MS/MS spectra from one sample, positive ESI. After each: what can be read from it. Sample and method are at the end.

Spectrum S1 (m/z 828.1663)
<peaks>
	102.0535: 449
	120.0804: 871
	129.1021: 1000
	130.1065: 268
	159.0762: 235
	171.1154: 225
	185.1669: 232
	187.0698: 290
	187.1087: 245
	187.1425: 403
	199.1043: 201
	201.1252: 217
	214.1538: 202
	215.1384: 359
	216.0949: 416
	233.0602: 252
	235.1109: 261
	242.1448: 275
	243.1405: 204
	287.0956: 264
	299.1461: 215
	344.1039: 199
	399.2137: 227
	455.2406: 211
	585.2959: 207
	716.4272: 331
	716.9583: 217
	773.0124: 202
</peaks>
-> Small ions: 120.0804 C8H10N+, 102.0535 C4H8NO2+. Retention 6.7 min.

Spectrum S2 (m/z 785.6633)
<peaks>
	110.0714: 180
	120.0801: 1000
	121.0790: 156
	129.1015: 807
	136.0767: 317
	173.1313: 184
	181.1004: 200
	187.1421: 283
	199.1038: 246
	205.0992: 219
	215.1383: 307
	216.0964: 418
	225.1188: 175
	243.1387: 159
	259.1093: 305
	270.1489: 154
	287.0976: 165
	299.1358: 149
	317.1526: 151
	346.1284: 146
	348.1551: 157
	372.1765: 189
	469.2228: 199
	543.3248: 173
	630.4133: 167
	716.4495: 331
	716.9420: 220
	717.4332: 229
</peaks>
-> Small ions: 120.0801 C8H10N+. Retention 6.7 min.

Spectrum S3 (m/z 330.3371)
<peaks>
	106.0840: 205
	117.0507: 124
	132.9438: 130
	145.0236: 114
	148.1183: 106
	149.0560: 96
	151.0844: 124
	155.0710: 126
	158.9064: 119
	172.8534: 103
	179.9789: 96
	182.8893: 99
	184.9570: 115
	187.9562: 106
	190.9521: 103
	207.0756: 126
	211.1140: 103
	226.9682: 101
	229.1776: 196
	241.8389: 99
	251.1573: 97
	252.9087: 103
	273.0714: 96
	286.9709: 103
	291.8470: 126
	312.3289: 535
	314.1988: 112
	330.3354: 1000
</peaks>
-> Tentative composition C20H44NO2+. This scan alone may not settle the call. Much of the strong signal is not assigned to this ion. Retention 8.8 min.

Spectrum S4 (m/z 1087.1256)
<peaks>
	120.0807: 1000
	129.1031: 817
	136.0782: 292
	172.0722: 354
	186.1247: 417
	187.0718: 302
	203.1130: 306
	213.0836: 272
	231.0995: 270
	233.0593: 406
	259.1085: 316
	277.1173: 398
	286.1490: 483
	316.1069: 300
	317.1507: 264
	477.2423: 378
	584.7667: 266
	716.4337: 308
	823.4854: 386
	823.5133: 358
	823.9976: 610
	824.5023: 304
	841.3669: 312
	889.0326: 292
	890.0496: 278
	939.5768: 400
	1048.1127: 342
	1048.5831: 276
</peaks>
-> Small ions: 129.1031 C6H13N2O+, 120.0807 C8H10N+. Retention 6.8 min.

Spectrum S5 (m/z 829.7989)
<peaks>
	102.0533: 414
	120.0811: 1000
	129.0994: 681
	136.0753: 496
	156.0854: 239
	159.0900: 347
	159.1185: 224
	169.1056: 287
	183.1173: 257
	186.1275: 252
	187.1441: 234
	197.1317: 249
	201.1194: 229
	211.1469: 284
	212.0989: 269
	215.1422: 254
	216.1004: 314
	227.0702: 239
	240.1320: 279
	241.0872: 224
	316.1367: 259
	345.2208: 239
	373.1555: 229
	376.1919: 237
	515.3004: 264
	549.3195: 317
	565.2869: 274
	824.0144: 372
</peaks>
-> Small ions: 120.0811 C8H10N+. Retention 7.4 min.

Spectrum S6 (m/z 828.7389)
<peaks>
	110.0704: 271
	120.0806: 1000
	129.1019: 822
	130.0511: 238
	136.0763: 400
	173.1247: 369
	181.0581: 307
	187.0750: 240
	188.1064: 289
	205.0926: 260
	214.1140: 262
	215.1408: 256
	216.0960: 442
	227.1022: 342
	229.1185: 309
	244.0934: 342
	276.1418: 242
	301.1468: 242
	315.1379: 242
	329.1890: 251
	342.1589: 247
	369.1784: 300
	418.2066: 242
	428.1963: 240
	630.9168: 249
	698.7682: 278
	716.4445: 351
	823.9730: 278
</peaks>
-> Small ions: 136.0763 C8H10NO+, 120.0806 C8H10N+. Retention 7.4 min.

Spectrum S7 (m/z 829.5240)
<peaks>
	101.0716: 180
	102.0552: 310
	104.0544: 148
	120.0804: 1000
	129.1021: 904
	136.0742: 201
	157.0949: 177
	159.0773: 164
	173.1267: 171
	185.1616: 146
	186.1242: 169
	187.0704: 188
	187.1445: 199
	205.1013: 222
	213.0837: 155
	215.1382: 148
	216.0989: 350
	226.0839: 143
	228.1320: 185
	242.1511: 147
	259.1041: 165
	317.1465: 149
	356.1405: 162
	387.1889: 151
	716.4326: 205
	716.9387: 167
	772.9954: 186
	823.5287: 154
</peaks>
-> Small ions: 120.0804 C8H10N+, 102.0552 C4H8NO2+, 101.0716 C4H9N2O+. Retention 6.7 min.

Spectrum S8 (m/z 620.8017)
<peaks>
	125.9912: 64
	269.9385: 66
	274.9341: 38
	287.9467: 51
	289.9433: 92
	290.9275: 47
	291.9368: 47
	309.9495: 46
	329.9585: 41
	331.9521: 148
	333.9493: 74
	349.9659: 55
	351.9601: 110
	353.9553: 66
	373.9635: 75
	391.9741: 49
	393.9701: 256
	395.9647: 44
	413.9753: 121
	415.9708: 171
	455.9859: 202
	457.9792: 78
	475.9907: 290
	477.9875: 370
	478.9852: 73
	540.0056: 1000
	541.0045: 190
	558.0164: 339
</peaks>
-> Likely inorganic or metal-containing ion. Confidence 0.80. Retention 5.2 min.

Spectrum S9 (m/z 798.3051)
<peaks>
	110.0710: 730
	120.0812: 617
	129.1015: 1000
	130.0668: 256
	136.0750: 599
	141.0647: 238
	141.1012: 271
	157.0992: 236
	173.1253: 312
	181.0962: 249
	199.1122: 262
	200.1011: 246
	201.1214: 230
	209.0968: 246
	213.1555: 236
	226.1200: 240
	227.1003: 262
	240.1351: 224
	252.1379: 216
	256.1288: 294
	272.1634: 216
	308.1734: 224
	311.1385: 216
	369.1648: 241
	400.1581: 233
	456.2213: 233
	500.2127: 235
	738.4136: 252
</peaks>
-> Small ions: 120.0812 C8H10N+. Retention 6.8 min.

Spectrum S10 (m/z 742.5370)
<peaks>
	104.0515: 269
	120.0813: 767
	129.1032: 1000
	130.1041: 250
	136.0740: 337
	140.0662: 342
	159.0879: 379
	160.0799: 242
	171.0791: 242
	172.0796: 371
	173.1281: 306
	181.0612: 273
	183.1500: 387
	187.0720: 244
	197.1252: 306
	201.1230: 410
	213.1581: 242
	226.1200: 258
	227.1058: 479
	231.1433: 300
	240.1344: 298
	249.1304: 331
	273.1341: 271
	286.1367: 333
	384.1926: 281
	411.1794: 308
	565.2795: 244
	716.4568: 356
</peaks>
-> Small ions: 129.1032 C6H13N2O+, 120.0813 C8H10N+. Retention 6.9 min.

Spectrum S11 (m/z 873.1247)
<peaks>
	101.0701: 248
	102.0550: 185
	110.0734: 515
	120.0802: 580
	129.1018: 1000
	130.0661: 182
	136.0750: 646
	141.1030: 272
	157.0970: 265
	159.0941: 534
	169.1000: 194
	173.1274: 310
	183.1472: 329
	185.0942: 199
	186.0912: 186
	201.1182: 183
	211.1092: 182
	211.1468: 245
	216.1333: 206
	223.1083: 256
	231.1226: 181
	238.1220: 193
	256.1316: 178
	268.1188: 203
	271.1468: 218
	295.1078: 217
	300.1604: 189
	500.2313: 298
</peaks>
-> Small ions: 141.1030 C7H13N2O+, 120.0802 C8H10N+, 102.0550 C4H8NO2+, 101.0701 C4H9N2O+. Retention 6.8 min.

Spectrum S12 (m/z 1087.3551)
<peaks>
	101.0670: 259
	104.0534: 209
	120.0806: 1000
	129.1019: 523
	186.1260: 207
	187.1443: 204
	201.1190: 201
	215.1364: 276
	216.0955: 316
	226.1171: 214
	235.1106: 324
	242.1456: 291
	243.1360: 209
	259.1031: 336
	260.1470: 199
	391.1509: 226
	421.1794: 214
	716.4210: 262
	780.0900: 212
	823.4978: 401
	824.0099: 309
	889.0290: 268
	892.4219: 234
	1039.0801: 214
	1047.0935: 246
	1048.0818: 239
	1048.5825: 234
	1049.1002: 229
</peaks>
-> Small ions: 120.0806 C8H10N+. Retention 6.7 min.

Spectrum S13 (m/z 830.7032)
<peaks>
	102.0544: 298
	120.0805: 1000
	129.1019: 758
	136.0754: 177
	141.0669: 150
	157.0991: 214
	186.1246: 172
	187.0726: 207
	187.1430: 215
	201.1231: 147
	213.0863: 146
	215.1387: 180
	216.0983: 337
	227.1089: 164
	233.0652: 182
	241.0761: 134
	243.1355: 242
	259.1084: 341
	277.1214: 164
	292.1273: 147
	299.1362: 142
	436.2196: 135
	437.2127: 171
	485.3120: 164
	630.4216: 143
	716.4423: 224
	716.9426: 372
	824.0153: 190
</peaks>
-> Small ions: 120.0805 C8H10N+, 102.0544 C4H8NO2+. Retention 6.8 min.

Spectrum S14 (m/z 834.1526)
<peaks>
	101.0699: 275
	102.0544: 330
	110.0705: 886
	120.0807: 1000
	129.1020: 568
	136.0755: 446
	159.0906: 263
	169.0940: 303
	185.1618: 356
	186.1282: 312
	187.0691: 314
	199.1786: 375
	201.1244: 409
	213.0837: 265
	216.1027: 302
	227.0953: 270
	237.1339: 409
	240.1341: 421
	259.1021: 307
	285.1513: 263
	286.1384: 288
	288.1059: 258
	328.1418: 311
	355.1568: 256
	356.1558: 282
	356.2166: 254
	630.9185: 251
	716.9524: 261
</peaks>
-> Small ions: 120.0807 C8H10N+, 102.0544 C4H8NO2+, 101.0699 C4H9N2O+. Retention 6.9 min.

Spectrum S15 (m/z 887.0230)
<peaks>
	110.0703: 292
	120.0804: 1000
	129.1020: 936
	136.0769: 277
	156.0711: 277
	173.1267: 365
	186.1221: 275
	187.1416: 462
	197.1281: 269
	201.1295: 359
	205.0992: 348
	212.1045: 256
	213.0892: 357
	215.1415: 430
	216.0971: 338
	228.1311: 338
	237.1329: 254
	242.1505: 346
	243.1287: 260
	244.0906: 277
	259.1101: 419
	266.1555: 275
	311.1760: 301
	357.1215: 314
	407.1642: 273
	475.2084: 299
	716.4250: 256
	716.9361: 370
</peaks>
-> Small ions: 120.0804 C8H10N+. Retention 6.9 min.

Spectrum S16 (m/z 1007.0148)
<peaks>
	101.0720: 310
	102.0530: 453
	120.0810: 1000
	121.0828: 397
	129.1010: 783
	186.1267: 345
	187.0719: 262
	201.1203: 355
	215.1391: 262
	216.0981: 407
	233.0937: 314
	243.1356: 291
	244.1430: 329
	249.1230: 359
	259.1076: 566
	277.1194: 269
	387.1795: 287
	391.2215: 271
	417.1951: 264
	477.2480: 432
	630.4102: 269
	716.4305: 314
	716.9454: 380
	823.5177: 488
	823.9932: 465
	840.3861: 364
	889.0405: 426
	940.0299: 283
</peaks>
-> Small ions: 120.0810 C8H10N+, 101.0720 C4H9N2O+. Retention 6.9 min.

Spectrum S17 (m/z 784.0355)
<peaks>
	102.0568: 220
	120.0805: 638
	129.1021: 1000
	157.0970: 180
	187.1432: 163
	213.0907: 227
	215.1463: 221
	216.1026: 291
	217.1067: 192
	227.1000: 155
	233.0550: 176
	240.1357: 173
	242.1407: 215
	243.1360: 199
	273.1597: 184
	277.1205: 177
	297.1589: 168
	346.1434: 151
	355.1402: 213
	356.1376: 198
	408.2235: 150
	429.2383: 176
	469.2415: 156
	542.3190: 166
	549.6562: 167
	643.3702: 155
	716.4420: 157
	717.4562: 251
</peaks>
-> Small ions: 120.0805 C8H10N+. Retention 6.9 min.

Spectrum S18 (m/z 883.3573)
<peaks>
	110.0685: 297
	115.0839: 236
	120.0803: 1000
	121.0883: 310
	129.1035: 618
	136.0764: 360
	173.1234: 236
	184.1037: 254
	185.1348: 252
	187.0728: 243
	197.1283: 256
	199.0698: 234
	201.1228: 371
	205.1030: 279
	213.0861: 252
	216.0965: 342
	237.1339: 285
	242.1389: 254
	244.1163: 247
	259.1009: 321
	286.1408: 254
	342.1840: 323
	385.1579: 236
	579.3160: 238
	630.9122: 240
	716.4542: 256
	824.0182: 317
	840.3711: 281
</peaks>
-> Small ions: 136.0764 C8H10NO+, 120.0803 C8H10N+. Retention 7.5 min.

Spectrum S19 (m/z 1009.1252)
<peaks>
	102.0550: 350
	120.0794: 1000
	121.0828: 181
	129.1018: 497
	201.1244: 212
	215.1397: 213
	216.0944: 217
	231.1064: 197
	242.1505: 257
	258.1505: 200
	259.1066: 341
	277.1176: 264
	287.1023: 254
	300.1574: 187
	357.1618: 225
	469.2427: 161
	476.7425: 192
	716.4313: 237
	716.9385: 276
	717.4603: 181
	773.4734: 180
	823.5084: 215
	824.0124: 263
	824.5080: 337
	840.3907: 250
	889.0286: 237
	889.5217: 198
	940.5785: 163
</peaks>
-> Tentative composition C30H36N12O22P3+. Confidence 0.54. Retention 6.7 min.
Fragment ions: m/z 102.0550 C4H8NO2+; m/z 120.0794 C8H10N+; m/z 129.1018 C6H13N2O+

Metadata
Organism or sample type: Homo sapiens
Acquired on: maXis
Method: aqueous extract, maXis
Material: gastrointestinal mucosal biopsy or stool
Study: Human dataset
Tags: Human, Gastrointestinal tract
Repository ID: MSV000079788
